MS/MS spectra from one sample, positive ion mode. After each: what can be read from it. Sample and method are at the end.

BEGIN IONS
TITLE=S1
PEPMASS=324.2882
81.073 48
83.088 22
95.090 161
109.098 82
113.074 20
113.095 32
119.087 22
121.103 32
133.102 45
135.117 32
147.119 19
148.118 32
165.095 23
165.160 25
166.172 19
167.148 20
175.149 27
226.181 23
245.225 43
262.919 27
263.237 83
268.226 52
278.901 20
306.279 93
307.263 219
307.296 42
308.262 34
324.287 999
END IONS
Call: Tentatively the lipid NAE 18:2 (C20H37NO2, [M+H]+). Observed at 300 s.
Peaks:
m/z 324.287 precursor
m/z 307.263 C20H35O2+ loss of NH3
m/z 306.279 C20H36NO+ loss of H2O
m/z 268.226 C16H30NO2+ loss of C4H8
m/z 263.237 C18H31O+ loss of C2H7NO
m/z 245.225 C18H29+ loss of C2H9NO2
m/z 226.181 C13H24NO2+ loss of C7H14
m/z 175.149 C13H19+
m/z 135.117 C10H15+
m/z 133.102 C10H13+
m/z 121.103 C9H13+
m/z 119.087 C9H11+
m/z 113.095 C7H13O+

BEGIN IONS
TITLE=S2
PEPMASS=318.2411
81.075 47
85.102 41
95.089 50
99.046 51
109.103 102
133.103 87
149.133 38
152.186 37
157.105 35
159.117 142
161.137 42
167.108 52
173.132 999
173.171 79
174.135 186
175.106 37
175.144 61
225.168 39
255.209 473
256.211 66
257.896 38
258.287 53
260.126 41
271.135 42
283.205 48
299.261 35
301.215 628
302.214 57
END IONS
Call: Mass differences fit NH3 to 301.215. Tentative formulas, best first: C20H32NO2+ 0.86. If C20H32NO2+: fragment formulas: 302.214 C19H28NO2+, 301.215 C20H29O2+, 283.205 C20H27O+, 255.209 C19H27+, 173.132 C13H17+, 167.108 C10H15O2+, 159.117 C12H15+, 85.102 C6H13+. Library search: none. Observed at 294 s.

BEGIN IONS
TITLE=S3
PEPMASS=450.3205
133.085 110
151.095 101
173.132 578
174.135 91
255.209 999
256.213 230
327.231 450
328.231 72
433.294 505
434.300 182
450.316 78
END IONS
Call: Tentatively CC(C)c1ccc2c(c1)CCC1C(C)(C(=O)OCCOCCOCCO)CCCC21C (C26H40O5, [M+NH4]+). Observed at 299 s.
Peaks:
m/z 450.316 precursor
m/z 433.294 C26H41O5+ loss of NH3
m/z 255.209 C19H27+
m/z 173.132 C13H17+
m/z 151.095 C6H15O4+
Chance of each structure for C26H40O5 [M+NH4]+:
CC(C)c1ccc2c(c1)CCC1C(C)(C(=O)OCCOCCOCCO)CCCC21C: 0.64
none of these: 0.36

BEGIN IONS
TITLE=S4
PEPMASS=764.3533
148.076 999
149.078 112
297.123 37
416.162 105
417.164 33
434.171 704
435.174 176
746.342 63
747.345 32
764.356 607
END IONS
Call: Ion C44H50N3O9+, likely [M+H]+ of C44H49N3O9; structure open. Observed at 249 s.
Peaks:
m/z 764.356 precursor
m/z 746.342 C44H48N3O8+ loss of H2O
m/z 148.076 C9H10NO+

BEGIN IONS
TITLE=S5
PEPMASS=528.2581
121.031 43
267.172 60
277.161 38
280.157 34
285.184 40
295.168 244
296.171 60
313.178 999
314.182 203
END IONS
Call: Ion C29H38NO8+, likely [M+NH4]+ of C29H34O8; structure open. Observed at 267 s.
Peaks:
m/z 313.178 C20H25O3+
m/z 295.168 C20H23O2+
m/z 285.184 C19H25O2+
m/z 267.172 C19H23O+

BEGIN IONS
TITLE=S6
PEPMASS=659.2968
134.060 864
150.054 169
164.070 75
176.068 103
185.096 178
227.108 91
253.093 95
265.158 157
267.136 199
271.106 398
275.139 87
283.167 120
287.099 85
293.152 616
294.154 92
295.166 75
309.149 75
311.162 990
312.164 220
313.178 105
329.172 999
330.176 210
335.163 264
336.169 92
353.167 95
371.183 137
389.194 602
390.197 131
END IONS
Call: [M+H]+ of C37H42N2O9; a weak lead is Milliamine H, CNc1ccccc1C(=O)Nc1ccccc1C(=O)OC1C(C)C2(O)C(C=C(C)C(O)C3(O)C(=O)C(C)=CC32)C2C(C)(C)C12OC(C)=O or something close to it. Observed at 290 s.
Peaks:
m/z 309.149 C20H21O3+
m/z 275.139 C15H19N2O3+
m/z 271.106 C15H15N2O3+
m/z 265.158 C19H21O+
m/z 253.093 C9H17O8+
m/z 227.108 C15H15O2+
m/z 185.096 C13H13O+
m/z 164.070 C9H10NO2+
m/z 150.054 C8H8NO2+
m/z 134.060 C8H8NO+
Chance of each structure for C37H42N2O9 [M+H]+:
Milliamine H, CNc1ccccc1C(=O)Nc1ccccc1C(=O)OC1C(C)C2(O)C(C=C(C)C(O)C3(O)C(=O)C(C)=CC32)C2C(C)(C)C12OC(C)=O: 0.10
none of these: 0.90

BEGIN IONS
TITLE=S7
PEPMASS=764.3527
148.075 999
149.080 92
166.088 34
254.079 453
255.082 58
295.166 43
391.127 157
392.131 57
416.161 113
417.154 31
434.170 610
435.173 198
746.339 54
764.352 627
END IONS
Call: Ion C44H50N3O9+, likely [M+H]+ of C44H49N3O9; structure open. Observed at 264 s.
Peaks:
m/z 764.352 precursor
m/z 746.339 C44H48N3O8+ loss of H2O
m/z 391.127 C22H19N2O5+
m/z 148.075 C9H10NO+

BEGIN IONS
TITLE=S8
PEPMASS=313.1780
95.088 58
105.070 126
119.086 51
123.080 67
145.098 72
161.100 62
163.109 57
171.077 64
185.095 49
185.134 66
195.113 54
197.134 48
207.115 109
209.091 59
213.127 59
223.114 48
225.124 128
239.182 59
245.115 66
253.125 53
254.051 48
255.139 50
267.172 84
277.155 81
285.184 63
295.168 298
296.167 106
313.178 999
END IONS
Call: Ion formula probably C20H25O3+. Observed at 253 s.
Peaks:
m/z 313.178 precursor
m/z 295.168 C20H23O2+ loss of H2O
m/z 285.184 C19H25O2+ loss of CO
m/z 267.172 C19H23O+ loss of CH2O2
m/z 255.139 C17H19O2+ loss of C3H6O
m/z 253.125 C17H17O2+ loss of C3H8O
m/z 245.115 C15H17O3+ loss of C5H8
m/z 239.182 C18H23+ loss of C2H2O3
m/z 213.127 C15H17O+
m/z 207.115 C16H15+
m/z 197.134 C15H17+
m/z 185.134 C14H17+
m/z 185.095 C13H13O+
m/z 123.080 C8H11O+
m/z 119.086 C9H11+
m/z 105.070 C8H9+

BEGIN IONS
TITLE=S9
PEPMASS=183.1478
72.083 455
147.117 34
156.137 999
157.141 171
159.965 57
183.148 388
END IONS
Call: Ion C10H19N2O+, likely [M+H]+ of C10H18N2O; structure open. A better scan would help confirm this. Observed at 275 s.
Peaks:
m/z 183.148 precursor
m/z 156.137 C9H18NO+ loss of HCN

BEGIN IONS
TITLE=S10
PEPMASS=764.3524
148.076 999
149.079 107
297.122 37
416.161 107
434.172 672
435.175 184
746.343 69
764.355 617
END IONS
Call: Ion C44H50N3O9+, likely [M+H]+ of C44H49N3O9; structure open. Observed at 250 s.
Peaks:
m/z 764.355 precursor
m/z 746.343 C44H48N3O8+ loss of H2O
m/z 148.076 C9H10NO+

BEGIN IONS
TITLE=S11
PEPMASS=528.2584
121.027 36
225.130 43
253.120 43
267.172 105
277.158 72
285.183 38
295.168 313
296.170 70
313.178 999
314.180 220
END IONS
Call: Ion C29H38NO8+, likely [M+NH4]+ of C29H34O8; structure open. Observed at 266 s.
Peaks:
m/z 313.178 C20H25O3+
m/z 295.168 C20H23O2+
m/z 277.158 C20H21O+
m/z 267.172 C19H23O+
m/z 253.120 C17H17O2+

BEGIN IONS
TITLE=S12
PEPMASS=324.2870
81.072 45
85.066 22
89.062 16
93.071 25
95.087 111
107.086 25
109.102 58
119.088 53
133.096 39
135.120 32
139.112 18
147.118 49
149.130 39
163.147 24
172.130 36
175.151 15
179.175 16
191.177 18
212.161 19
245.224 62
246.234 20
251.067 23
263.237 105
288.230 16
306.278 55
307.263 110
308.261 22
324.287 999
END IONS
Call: Ion formula probably C20H38NO2+. Observed at 301 s.

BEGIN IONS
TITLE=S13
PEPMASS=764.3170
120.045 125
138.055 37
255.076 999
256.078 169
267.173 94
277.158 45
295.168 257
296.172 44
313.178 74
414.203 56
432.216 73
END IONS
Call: Ion formula probably C43H46N3O10+. Observed at 304 s.
Peaks:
m/z 277.158 C20H21O+
m/z 267.173 C19H23O+
m/z 255.076 C14H11N2O3+
m/z 120.045 C7H6NO+

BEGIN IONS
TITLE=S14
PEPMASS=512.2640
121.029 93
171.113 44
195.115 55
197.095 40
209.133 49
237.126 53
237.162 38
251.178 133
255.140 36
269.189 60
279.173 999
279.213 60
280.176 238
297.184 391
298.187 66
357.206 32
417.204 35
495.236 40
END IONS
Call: Ion formula probably C29H38NO7+. Observed at 305 s.
Peaks:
m/z 495.236 C29H35O7+ loss of NH3
m/z 297.184 C20H25O2+
m/z 279.173 C20H23O+
m/z 269.189 C19H25O+
m/z 251.178 C19H23+
m/z 237.126 C17H17O+
m/z 209.133 C16H17+
m/z 197.095 C14H13O+
m/z 195.115 C15H15+
m/z 121.029 C7H5O2+

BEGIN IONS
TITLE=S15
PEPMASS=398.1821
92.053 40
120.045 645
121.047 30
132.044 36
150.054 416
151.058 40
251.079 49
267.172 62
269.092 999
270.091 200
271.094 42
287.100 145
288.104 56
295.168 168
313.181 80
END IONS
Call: Formula: undetermined. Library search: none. Observed at 260 s.

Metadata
Organism or sample type: Euphorbia milii
MS platform: Maxis II q-TOF
Preparation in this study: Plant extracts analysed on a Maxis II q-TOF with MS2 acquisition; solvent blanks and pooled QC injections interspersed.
Sample metadata: material: stem
Dataset: Various plant parts
